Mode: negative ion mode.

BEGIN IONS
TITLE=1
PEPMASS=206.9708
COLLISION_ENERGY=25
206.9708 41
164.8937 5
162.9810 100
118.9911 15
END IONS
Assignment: Likely inorganic or metal-containing ion. A better scan would help confirm this. Confidence 0.78. tR 11.4 min.

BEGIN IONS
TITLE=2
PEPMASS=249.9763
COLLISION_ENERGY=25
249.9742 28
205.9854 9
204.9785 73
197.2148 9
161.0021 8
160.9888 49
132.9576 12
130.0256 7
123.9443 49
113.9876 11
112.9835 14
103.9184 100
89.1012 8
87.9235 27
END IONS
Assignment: Likely inorganic or metal-containing ion. Confidence 0.80. tR 11.5 min.

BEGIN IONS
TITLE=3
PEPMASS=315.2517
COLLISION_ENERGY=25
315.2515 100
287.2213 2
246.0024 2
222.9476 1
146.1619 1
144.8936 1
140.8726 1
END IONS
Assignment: Ion formula probably C18H35O4-. tR 11.3 min.

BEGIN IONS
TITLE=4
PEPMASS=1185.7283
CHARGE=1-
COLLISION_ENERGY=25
1185.7273 34 C63H111O16P2- (precursor)
695.4621 31 C39H68O8P-
569.2321 4
489.2595 6
433.2331 74 C21H38O7P-
415.2229 36 C21H36O6P-
279.2309 84 C18H31O2-
171.0034 4
152.9939 100 C3H6O5P-
78.9574 23
END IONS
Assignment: Ion C63H111O16P2-, likely [M-H]- of C63H112O16P2; structure open. Class: Glycerophospholipids. Confidence 0.74. tR 11.3 min.
Chance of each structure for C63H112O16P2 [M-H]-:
  CCCCCC=CCC=CCCCCCCCC(=O)OCC(O)COP(=O)(O)OCC(O)COP(=O)(O)OCC(COC(=O)CCCCCCCC=CCC=CCCCCC)OC(=O)CCCCCCCC=CCC=CCCCCC 0.43
  1,2,2'-trilinoleoyl-,1'-monolysocardiolipin, CCCCCC=CCC=CCCCCCCCC(=O)OCC(COP(=O)(O)OCC(O)COP(=O)(O)OCC(CO)OC(=O)CCCCCCCC=CCC=CCCCCC)OC(=O)CCCCCCCC=CCC=CCCCCC 0.15
  other 0.42

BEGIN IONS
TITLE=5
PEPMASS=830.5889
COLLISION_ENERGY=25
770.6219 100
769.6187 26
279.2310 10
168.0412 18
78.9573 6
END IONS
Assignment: Ion formula C45H85NO10P-; adduct and structure open. A better scan would help confirm this. The spectrum may be mixed. tR 11.3 min.

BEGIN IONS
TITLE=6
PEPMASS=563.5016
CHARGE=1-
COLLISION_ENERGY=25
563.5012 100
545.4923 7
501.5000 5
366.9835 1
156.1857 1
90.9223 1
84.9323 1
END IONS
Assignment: Ion formula C36H67O4-; adduct and structure open. tR 11.5 min.

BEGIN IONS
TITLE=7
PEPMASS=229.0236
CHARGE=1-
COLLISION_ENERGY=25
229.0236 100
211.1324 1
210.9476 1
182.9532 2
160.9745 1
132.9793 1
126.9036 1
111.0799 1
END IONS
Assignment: Likely inorganic or metal-containing ion. Confidence 0.80. tR 11.4 min.

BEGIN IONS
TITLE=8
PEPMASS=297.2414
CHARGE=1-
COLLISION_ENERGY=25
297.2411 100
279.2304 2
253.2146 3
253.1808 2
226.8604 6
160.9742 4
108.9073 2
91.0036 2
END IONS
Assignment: Ion formula probably C18H33O3-. tR 11.5 min.

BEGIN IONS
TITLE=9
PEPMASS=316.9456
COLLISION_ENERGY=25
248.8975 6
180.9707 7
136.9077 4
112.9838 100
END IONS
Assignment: Likely inorganic or metal-containing ion. Confidence 0.80. The spectrum may be mixed. tR 11.5 min.

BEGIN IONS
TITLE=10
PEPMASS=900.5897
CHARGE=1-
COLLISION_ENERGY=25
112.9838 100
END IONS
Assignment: Ion formula probably C48H87NO12P-. This ion alone may not settle the call. Some main peaks are unassigned, so the spectrum may be mixed. tR 11.3 min.

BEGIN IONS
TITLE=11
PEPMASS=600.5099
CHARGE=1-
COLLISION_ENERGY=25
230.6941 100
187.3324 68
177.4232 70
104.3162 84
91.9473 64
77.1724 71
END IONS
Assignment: Ion formula probably C36H71ClNO3-. This ion alone may not settle the call. Some main peaks are unassigned, so the spectrum may be mixed. tR 11.5 min.

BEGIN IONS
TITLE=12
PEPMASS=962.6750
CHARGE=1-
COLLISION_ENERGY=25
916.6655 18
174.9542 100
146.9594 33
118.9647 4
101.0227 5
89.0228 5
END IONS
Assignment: Ion formula C51H96NO15-; adduct and structure open. Some main peaks are unassigned, so the spectrum may be mixed. tR 11.3 min.

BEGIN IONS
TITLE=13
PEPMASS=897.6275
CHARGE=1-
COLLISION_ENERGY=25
769.6163 16
112.9838 100 C2H2NaO4-
END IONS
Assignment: Ion formula probably C47H91N2NaO10P-. This ion alone may not settle the call. Confidence 0.67. tR 11.4 min.

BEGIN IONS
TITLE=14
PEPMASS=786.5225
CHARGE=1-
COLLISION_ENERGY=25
786.5134 5 C40H78NNaO10P- (precursor)
718.5352 52 C39H77NO8P- (CHNaO2 lost)
283.2619 46 C18H35O2-
255.2309 100 C16H31O2-
END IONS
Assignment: Ion formula probably C40H78NNaO10P-. This ion alone may not settle the call. Confidence 0.73. tR 11.6 min.

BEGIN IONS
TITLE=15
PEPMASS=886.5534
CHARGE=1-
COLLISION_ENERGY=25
886.5479 36 C48H82NNaO10P- (precursor)
826.6154 10
818.5682 71
818.4113 8
557.3978 7
508.3394 16 C32H46NO4-
327.2307 100 C22H31O2-
312.2973 13
311.2932 72 C20H39O2-
306.2404 8
305.2365 14
304.2351 26
303.2325 25
283.2408 39 C21H31-
241.0100 10
126.9030 8
98.9543 8
96.9584 21
END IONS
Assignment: Tentatively the lipid PE 42:6 (C47H82NO8P, [M-H+HCOONa]-). This ion alone may not settle the call. Confidence 0.59. tR 11.4 min.

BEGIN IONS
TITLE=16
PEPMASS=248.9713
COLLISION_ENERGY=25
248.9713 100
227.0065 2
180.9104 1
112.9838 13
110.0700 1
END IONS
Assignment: Likely inorganic or metal-containing ion. Confidence 0.65. tR 11.2 min.

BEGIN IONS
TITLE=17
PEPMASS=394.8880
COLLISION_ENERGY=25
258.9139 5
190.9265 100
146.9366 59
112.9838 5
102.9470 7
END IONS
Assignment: Likely inorganic or metal-containing ion. Confidence 0.80. tR 11.5 min.

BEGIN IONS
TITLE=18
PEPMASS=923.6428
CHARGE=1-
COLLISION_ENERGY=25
795.6357 19
112.9838 100 C2H2NaO4-
END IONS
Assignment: Ion formula probably C49H93N2NaO10P-. This ion alone may not settle the call. Confidence 0.84. tR 11.4 min.

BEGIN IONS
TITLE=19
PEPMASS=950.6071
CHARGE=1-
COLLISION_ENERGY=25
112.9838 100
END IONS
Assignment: Ion formula probably C52H89NO12P-. Some main peaks are unassigned, so the spectrum may be mixed. tR 11.4 min.

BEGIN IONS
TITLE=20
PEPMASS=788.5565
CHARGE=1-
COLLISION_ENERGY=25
788.5497 39 C46H79NO7P- (precursor)
706.0410 9
701.5068 25
478.3245 27
419.2564 13 C28H35O3-
386.9555 9
327.2308 100 C22H31O2-
283.2411 36 C21H31-
281.2466 21 C18H33O2-
212.8596 9
END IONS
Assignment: Ion C46H79NO7P-, likely [M-H]- of C46H80NO7P; structure open. Class: Glycerophospholipids. Confidence 0.96. tR 11.4 min.

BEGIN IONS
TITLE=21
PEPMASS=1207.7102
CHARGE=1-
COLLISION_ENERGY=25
1207.7146 90 C63H110NaO16P2- (precursor)
853.4333 25 C42H72NaO12P2-
769.4940 21
755.1328 14
671.8872 13
591.2043 42
415.2223 33
279.2310 100 C18H31O2-
152.9940 59
89.9229 13
END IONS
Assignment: Ion formula probably C63H110NaO16P2-. This ion alone may not settle the call. Confidence 0.73. tR 11.3 min.

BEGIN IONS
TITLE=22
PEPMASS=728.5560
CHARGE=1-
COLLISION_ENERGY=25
728.5569 27 C41H79NO7P- (precursor)
466.3275 9 C23H49NO6P-
279.2309 100 C18H31O2-
END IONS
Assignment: Tentatively the lipid PE O-36:2 (C41H80NO7P, [M-H]-). Confidence 0.50. tR 11.5 min.

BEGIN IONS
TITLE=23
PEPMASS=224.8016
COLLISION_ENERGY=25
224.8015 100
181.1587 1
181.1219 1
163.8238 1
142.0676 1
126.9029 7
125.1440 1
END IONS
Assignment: Likely inorganic or metal-containing ion. A better scan would help confirm this. Confidence 0.78. tR 11.2 min.

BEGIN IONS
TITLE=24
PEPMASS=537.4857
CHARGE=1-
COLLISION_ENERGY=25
537.4855 100 C34H65O4- (precursor)
523.7149 2
519.4767 3
499.4308 2
493.4943 18 C33H65O2- (CO2 lost)
110.9305 3
END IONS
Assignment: Ion C34H65O4-, likely [M-H]- of C34H66O4; structure open. Class: Fatty Acyls. Confidence 0.77. tR 11.2 min.
Chance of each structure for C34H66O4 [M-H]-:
  4,5-Ditridecyl-octanedioic acid, CCCCCCCCCCCCCC(CCC(=O)O)C(CCCCCCCCCCCCC)CCC(=O)O 0.19
  2,5-di(tetradecyl)hexanedioic acid, CCCCCCCCCCCCCCC(CCC(CCCCCCCCCCCCCC)C(=O)O)C(=O)O 0.10
  2,2-bis(13-methyltetradecyl)butanedioic acid, CC(C)CCCCCCCCCCCCC(CCCCCCCCCCCCC(C)C)(CC(=O)O)C(=O)O 0.07
  other 0.64

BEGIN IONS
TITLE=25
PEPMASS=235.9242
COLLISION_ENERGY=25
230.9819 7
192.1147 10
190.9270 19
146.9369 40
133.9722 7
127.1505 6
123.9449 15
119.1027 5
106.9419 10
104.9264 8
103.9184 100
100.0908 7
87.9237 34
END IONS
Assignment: Likely inorganic or metal-containing ion. Confidence 0.80. tR 11.6 min.

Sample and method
Mass spectrometer: Thermo Q Exactive Plus Orbitrap
Study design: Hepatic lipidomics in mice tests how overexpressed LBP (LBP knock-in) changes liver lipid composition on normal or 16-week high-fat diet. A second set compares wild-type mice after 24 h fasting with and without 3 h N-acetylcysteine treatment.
Run details: run type: pooled QC; method: negative mode, reversed phase C18; chromatography: Reversed phase; ACQUITY UPLC CSH C18 (100 x 2.1mm,1.7um); material: Liver
Dataset: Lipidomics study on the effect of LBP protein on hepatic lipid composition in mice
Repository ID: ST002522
